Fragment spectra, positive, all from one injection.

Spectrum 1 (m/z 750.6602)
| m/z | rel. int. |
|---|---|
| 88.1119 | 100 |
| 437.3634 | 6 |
Tentative composition C46H88NO6+. Confidence 0.66. The spectrum may be mixed. RT = 20.1 min Collision energy 30.

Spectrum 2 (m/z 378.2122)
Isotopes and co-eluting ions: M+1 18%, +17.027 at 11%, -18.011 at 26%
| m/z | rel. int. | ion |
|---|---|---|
| 74.0964 | 61 | C4H12N+ |
| 88.1123 | 100 | C5H14N+ |
| 99.0431 | 59 | C5H7O2+ |
| 266.3166 | 51 |  |
| 297.0847 | 60 |  |
| 301.2341 | 61 |  |
Tentative composition C17H32NO8+. This scan alone may not settle the call. Confidence 0.88. RT = 20.1 min Collision energy 30.

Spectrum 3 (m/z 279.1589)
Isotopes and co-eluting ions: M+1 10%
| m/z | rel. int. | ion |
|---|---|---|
| 57.0698 | 4 | C4H9+ |
| 112.9284 | 5 |  |
| 149.0231 | 100 | C8H5O3+ |
Tentatively Dibutyl phthalate, CCCCOC(=O)c1ccccc1C(=O)OCCCC or a related isomer (C16H22O4, [M+H]+). Confidence 0.65. RT = 20.1 min Collision energy 30.
Candidates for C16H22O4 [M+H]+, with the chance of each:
- Dibutyl phthalate, CCCCOC(=O)c1ccccc1C(=O)OCCCC, p=0.47
- Diisobutyl phthalate, CC(C)COC(=O)c1ccccc1C(=O)OCC(C)C, p=0.15
- Octyl hydrogen phthalate, CCCCCCCCOC(=O)c1ccccc1C(=O)O, p=0.03
- other, p=0.35

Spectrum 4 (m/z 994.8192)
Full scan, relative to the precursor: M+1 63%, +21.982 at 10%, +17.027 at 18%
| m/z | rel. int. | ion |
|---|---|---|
| 109.1012 | 25 | C8H13+ |
| 121.1013 | 32 | C9H13+ |
| 123.1169 | 16 | C9H15+ |
| 192.7682 | 13 |  |
| 307.2996 | 37 | C21H39O+ |
| 308.2946 | 67 | C20H38NO+ |
| 310.3092 | 100 | C20H40NO+ |
| 558.5636 | 33 |  |
| 587.5377 | 35 | C39H71O3+ |
| 589.5550 | 18 | C39H73O3+ |
| 656.5418 | 60 |  |
| 942.2590 | 13 |  |
Tentative composition C59H113NO8P+. This ion alone may not settle the call. Confidence 0.72. RT = 20.1 min Collision energy 30.

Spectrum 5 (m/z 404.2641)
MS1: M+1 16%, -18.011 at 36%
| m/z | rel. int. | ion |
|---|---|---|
| 74.0963 | 18 | C4H12N+ |
| 88.1117 | 100 | C5H14N+ |
| 104.0065 | 13 |  |
| 152.8952 | 15 |  |
Tentative composition C20H38NO7+. This scan alone may not settle the call. Confidence 0.86. RT = 20.1 min Collision energy 30.

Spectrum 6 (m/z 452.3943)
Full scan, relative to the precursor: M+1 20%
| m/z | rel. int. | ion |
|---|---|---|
| 88.1121 | 68 |  |
| 89.0596 | 71 |  |
| 133.0862 | 100 |  |
| 239.1482 | 60 | C10H23O6+ |
| 252.9780 | 40 |  |
Tentative composition C24H54NO6+. Confidence 0.72. RT = 20.1 min Collision energy 30.

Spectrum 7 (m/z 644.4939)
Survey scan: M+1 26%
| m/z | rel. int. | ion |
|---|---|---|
| 89.0596 | 85 | C4H9O2+ |
| 133.0856 | 100 | C6H13O3+ |
| 166.8043 | 16 |  |
| 177.0464 | 14 |  |
| 328.3091 | 15 |  |
| 493.0385 | 15 |  |
Tentatively CCCCCCCCCCCCOCCOCCOCCOCCOCCOCCOCCOCCOCCOCCO or a related isomer (C32H66O11, [M+NH4]+). Confidence 0.63. RT = 20.1 min Collision energy 30.
Candidates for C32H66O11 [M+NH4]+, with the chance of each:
- CCCCCCCCCCCCOCCOCCOCCOCCOCCOCCOCCOCCOCCOCCO, p=0.63
- other, p=0.37

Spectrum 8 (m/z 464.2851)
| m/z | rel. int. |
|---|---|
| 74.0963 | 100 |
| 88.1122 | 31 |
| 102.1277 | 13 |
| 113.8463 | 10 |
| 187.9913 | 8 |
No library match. Tentative formulas, best first: C22H42NO9+ (score 0.76, explains 76%). Fragments with one fitting formula: 102.1277 C6H16N+, 88.1122 C5H14N+, 74.0963 C4H12N+. The spectrum may be mixed. RT = 20.1 min Collision energy 30.

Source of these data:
Organism or sample type: Caenorhabditis elegans
Instrument: Thermo Orbitrap ID-X Tribrid
This injection: time: day 1 adult; medium: NGM plates with OP50, 51 mM NaCl; method: positive mode lipidomics, C18; material: whole worms (day 1 adults); genotype: osm-8(dr170) mutant; chromatography: Reversed phase; Thermo Accucore Vanquish C18+ UHPLC (100 x 2.1mm, 1.5um)
Project: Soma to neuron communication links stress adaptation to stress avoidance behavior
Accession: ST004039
